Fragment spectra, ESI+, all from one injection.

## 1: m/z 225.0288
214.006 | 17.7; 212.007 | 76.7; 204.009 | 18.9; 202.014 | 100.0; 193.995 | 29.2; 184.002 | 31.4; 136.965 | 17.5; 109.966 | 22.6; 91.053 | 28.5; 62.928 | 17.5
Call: Formula: undetermined. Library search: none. RT 1.6 min.

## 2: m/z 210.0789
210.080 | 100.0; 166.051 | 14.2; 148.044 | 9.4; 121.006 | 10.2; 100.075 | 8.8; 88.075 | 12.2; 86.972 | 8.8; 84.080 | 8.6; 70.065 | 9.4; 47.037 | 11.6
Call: Best ion formula, uncertain: C7H16NO4S+. RT 1.7 min.

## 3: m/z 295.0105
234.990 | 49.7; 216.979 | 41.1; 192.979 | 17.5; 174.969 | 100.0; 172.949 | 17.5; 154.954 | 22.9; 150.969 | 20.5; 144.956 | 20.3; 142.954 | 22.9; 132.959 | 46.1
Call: Reads as inorganic or metal-containing ion. (p = 0.65). RT 1.9 min.

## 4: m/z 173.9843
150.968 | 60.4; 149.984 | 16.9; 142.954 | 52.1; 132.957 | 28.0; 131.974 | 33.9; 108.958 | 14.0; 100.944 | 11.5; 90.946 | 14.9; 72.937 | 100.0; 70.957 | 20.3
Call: Reads as inorganic or metal-containing ion. (p = 0.80). RT 1.7 min.

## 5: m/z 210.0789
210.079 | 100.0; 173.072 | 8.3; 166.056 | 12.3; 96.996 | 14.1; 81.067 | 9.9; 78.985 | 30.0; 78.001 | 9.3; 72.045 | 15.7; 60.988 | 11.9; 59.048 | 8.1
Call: [M+H]+ of C7H15NO4S; a weak lead is 3[N-Morpholino]propane sulfonic acid, O=S(=O)(O)CCCN1CCOCC1 or something close to it. RT 1.7 min.

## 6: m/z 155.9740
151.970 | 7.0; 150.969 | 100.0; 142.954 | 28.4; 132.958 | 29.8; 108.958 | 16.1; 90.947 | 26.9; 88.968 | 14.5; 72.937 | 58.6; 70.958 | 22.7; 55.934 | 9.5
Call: Reads as inorganic or metal-containing ion. (p = 0.80). RT 1.7 min.

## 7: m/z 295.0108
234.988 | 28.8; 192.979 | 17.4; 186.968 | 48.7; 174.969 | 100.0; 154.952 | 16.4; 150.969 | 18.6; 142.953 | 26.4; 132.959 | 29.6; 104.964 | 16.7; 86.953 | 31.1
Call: Reads as inorganic or metal-containing ion. (p = 0.80). RT 1.9 min.

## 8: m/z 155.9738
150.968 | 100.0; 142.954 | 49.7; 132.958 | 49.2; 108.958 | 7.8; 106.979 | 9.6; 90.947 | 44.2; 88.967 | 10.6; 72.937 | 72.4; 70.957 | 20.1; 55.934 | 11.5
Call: Reads as inorganic or metal-containing ion. (p = 0.80). RT 1.7 min.

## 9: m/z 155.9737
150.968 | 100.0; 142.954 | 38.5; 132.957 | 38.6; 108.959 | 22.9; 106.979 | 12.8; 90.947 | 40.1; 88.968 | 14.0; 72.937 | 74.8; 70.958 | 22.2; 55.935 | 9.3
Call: Reads as inorganic or metal-containing ion. (p = 0.80). RT 1.9 min.

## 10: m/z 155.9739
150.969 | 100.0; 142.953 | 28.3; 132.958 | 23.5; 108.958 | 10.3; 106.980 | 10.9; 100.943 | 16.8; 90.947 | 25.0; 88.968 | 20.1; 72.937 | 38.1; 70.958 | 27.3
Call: Reads as inorganic or metal-containing ion. (p = 0.80). RT 1.7 min.

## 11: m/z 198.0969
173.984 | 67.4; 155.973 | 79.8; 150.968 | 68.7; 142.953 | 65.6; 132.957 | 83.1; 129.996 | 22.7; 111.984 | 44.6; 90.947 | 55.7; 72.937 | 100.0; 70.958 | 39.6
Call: Reads as inorganic or metal-containing ion. (p = 0.80). RT 1.7 min.

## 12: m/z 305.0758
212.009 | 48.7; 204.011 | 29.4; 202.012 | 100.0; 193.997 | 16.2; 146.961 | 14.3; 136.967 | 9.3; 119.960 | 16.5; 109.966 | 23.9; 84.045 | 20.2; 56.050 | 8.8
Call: Fragments with one fitting formula: 84.045 C4H6NO+, 56.050 C3H6N+. Often a marker: 84.045 (glutamate or glutamine fragment); isomers are possible. Formula: undetermined. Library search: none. RT 1.7 min.

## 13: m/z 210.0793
210.079 | 100.0 C7H16NO4S+ precursor; 123.010 | 14.3 C3H7O3S+ loss of C4H9NO; 100.076 | 8.0 C5H10NO+; 88.077 | 4.5; 80.982 | 3.3; 78.984 | 14.4 CH3O2S+; 73.055 | 3.5; 72.044 | 6.6 C3H6NO+; 70.067 | 3.3; 56.049 | 4.6 C3H6N+
Call: [M+H]+ of C7H15NO4S; best candidate, uncertain: 3[N-Morpholino]propane sulfonic acid, O=S(=O)(O)CCCN1CCOCC1. Class: Oxazinanes. (p = 0.58). RT 1.8 min.
Candidates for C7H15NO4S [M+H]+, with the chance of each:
3[N-Morpholino]propane sulfonic acid, O=S(=O)(O)CCCN1CCOCC1 58%
not listed 42%

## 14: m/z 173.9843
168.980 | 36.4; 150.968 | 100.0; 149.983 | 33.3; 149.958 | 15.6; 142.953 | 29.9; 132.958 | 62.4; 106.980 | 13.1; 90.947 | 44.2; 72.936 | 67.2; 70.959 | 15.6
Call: Reads as inorganic or metal-containing ion. (p = 0.80). RT 1.9 min.

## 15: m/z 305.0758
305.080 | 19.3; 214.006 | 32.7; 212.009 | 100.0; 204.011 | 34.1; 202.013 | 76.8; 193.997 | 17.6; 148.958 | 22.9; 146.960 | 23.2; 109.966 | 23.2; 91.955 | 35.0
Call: Formula: undetermined. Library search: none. RT 1.7 min.

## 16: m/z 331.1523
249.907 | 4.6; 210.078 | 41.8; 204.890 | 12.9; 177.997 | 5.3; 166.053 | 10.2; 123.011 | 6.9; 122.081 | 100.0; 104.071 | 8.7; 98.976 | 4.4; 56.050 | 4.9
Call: Fragments with one fitting formula: 122.081 C4H12NO3+, 104.071 C4H10NO2+. Formula: undetermined. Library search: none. RT 1.7 min.

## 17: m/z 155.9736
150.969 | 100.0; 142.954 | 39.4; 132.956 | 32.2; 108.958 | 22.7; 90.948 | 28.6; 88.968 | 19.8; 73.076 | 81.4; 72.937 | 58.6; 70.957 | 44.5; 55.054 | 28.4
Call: Reads as inorganic or metal-containing ion. (p = 0.80). RT 1.6 min.

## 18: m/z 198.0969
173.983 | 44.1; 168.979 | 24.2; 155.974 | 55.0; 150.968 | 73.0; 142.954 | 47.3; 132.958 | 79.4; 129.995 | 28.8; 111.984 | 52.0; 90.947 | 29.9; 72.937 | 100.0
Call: Reads as inorganic or metal-containing ion. (p = 0.80). RT 1.7 min.

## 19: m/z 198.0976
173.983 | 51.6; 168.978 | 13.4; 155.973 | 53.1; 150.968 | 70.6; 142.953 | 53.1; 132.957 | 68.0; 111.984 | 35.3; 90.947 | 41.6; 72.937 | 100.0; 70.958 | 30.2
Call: Reads as inorganic or metal-containing ion. (p = 0.80). RT 1.7 min.

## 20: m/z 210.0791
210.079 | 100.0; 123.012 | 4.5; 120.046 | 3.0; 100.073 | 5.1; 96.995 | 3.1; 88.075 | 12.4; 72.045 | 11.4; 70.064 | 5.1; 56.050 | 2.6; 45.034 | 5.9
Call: [M+H]+ of C7H15NO4S; best candidate, uncertain: 3[N-Morpholino]propane sulfonic acid, O=S(=O)(O)CCCN1CCOCC1. RT 1.8 min.

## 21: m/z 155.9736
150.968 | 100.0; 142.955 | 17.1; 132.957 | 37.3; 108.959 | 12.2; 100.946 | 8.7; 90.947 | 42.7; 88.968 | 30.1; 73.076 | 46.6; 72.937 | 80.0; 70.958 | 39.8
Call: Reads as inorganic or metal-containing ion. (p = 0.80). RT 1.7 min.

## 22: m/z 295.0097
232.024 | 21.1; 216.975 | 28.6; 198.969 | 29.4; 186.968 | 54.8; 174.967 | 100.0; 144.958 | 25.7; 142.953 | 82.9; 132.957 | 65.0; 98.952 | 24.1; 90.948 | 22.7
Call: Reads as inorganic or metal-containing ion. (p = 0.80). RT 1.7 min.

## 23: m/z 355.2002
355.202 | 24.8 C21H27N2O3+ precursor; 341.200 | 8.5; 338.234 | 8.3; 288.930 | 7.3; 263.140 | 16.3; 226.949 | 7.8; 91.054 | 100.0 C7H7+; 86.096 | 45.4 C5H12N+; 60.029 | 11.0; 56.052 | 12.5
Call: Ion formula C21H27N2O3+; adduct and structure open. A better scan would help confirm this. (p = 0.93). RT 1.4 min.

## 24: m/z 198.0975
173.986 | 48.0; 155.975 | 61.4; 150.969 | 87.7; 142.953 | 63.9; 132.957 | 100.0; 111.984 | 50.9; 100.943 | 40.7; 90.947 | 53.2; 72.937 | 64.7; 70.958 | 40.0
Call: Reads as inorganic or metal-containing ion. (p = 0.80). RT 1.7 min.

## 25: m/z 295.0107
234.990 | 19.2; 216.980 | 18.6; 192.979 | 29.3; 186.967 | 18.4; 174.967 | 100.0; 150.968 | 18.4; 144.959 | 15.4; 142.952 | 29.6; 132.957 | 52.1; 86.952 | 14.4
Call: Reads as inorganic or metal-containing ion. (p = 0.80). RT 1.9 min.

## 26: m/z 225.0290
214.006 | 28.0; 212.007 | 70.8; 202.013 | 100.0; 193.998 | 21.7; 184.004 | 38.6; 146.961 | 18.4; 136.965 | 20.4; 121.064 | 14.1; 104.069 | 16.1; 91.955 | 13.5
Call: Formula: undetermined. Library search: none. RT 1.6 min.

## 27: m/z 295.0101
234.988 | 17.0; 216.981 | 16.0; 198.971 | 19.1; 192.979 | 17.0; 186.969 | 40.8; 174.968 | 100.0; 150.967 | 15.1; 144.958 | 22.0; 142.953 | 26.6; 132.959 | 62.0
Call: Reads as inorganic or metal-containing ion. (p = 0.80). RT 1.7 min.

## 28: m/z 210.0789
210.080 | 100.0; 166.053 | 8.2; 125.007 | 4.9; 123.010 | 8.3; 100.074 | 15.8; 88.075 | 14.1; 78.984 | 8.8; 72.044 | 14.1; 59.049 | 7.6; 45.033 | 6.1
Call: Best ion formula, uncertain: C7H16NO4S+. RT 1.8 min.

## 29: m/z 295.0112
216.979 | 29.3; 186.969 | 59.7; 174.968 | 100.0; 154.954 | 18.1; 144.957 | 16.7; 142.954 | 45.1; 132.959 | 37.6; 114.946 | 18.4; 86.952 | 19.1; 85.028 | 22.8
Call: Reads as inorganic or metal-containing ion. (p = 0.80). RT 1.8 min.

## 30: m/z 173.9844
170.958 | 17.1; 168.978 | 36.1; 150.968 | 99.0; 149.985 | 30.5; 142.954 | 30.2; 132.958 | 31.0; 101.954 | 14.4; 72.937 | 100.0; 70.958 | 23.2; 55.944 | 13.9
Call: Reads as inorganic or metal-containing ion. (p = 0.80). RT 1.9 min.

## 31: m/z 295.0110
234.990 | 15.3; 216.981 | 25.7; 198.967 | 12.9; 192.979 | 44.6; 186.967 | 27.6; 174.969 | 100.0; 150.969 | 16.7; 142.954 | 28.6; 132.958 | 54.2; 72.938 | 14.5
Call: Reads as inorganic or metal-containing ion. (p = 0.80). RT 1.7 min.

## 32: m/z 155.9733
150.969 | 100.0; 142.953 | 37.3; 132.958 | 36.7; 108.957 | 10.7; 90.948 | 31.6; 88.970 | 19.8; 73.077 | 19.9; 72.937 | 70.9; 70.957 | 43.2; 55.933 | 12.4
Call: Reads as inorganic or metal-containing ion. (p = 0.80). RT 1.7 min.

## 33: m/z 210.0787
210.079 | 100.0 C7H16NO4S+ precursor; 138.057 | 8.1; 123.011 | 8.2 C3H7O3S+ loss of C4H9NO; 100.075 | 18.3 C5H10NO+; 96.994 | 9.5; 86.060 | 8.4 C4H8NO+; 72.044 | 14.7 C3H6NO+; 72.027 | 7.7; 56.050 | 7.5 C3H6N+; 45.034 | 10.9 C2H5O+
Call: [M+H]+ of C7H15NO4S; best candidate, uncertain: 3[N-Morpholino]propane sulfonic acid, O=S(=O)(O)CCCN1CCOCC1. Class: Oxazinanes. (p = 0.58). RT 1.7 min.
Candidates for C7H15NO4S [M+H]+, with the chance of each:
3[N-Morpholino]propane sulfonic acid, O=S(=O)(O)CCCN1CCOCC1 58%
not listed 42%

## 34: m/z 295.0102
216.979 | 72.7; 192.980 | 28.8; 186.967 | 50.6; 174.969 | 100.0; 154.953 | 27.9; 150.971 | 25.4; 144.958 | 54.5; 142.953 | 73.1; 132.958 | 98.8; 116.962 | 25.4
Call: Reads as inorganic or metal-containing ion. (p = 0.80). RT 1.8 min.

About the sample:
Organism or sample type: Nepenthes x ventrata
MS platform: Bruker Daltonics maXis series
Study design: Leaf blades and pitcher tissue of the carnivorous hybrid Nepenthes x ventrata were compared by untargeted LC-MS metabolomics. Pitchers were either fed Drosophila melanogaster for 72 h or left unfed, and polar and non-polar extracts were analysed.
Sample metadata: method: diluted 1:10 injection, positive mode; extract: non-polar (MTBE); material: pitcher tissue; treatment: untreated (no prey); time: 72 h
Project: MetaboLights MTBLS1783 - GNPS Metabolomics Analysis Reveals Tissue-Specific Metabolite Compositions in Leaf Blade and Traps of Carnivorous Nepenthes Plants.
